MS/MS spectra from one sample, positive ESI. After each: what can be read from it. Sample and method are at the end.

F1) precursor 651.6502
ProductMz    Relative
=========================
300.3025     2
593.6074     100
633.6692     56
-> Likely inorganic or metal-containing ion. This scan alone may not settle the call. RT = 23.8 min

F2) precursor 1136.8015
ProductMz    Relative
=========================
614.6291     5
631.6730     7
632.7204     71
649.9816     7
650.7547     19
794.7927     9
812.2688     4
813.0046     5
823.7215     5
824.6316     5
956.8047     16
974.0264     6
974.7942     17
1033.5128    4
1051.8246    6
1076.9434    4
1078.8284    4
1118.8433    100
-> Tentative composition C60H114NO18+. This scan alone may not settle the call. RT = 23.8 min

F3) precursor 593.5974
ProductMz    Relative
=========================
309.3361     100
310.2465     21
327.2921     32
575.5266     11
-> Tentative composition C38H77N2O2+. This scan alone may not settle the call. RT = 23.9 min

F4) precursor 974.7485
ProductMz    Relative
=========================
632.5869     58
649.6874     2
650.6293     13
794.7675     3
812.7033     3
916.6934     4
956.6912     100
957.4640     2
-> Tentative composition C54H104NO13+. This scan alone may not settle the call. Much of the strong signal is not assigned to this ion. RT = 23.9 min

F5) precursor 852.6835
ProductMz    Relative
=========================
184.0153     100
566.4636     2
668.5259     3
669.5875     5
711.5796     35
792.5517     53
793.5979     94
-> Tentative composition C50H95NO7P+. This scan alone may not settle the call. RT = 23.9 min

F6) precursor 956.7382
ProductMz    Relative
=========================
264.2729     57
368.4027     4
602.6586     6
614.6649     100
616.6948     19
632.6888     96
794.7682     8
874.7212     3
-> Composition C54H102NO12+; not identified further. This scan alone may not settle the call. RT = 23.9 min

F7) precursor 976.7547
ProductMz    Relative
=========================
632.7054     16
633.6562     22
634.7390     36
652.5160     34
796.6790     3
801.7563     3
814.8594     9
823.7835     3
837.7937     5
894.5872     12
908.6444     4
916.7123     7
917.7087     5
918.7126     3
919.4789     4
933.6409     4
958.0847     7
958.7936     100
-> Tentative composition C54H104NO13+. The selected precursor is its M+2 isotope peak. RT = 24.0 min

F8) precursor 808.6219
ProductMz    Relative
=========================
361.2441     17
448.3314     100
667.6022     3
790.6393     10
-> Composition C47H87NO7P+; not identified further. Class: Glycerophospholipids. This scan alone may not settle the call. RT = 24.0 min

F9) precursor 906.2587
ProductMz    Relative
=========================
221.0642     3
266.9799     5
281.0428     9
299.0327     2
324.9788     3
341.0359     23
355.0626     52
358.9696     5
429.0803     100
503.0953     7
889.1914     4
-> Likely siloxane background ion. This scan alone may not settle the call. RT = 24.1 min

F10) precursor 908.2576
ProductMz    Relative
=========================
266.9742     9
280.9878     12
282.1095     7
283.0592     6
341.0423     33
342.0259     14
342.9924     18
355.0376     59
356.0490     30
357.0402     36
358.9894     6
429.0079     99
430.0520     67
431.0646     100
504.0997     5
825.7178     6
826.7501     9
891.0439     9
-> Likely siloxane background ion. This scan alone may not settle the call. RT = 24.1 min

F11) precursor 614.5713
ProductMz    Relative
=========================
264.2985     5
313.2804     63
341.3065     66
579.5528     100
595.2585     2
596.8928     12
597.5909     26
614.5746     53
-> Composition C37H76NO5+; not identified further. RT = 24.1 min

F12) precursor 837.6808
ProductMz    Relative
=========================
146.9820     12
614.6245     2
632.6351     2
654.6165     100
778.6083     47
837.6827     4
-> Likely the lipid SM 42:1;O2 (C47H95N2O6P, [M+Na]+). RT = 24.1 min.
Fragment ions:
m/z 146.9820 C2H5NaO4P+
m/z 778.6083 C44H86NNaO6P+ (loss of C3H9N)
m/z 837.6827 C47H95N2NaO6P+ precursor

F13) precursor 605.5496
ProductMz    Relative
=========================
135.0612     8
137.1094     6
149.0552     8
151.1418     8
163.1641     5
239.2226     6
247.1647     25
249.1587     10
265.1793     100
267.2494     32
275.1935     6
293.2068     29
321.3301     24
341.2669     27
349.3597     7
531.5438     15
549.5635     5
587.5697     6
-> Composition C39H73O4+; not identified further. This scan alone may not settle the call. RT = 24.2 min

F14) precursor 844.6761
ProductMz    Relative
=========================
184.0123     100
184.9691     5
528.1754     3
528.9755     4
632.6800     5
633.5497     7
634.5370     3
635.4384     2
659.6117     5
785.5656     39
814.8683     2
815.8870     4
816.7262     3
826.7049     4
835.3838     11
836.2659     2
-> Tentative composition C48H95NO8P+. This scan alone may not settle the call. RT = 24.2 min

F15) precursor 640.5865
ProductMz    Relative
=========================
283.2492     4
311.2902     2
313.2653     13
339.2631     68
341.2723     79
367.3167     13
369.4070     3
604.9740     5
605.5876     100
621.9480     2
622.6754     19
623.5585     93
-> Tentative composition C39H78NO5+. Much of the strong signal is not assigned to this ion. RT = 24.2 min

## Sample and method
Organism: Homo sapiens
Instrument: LTQ Orbitrap Velos
Material: cultured cells (lipid extract)
Treatment: mock infection
Time: 24 h post infection
Strain: Huh7 cell line
Method: positive ion mode lipidomics, LC-MS/MS
Dataset: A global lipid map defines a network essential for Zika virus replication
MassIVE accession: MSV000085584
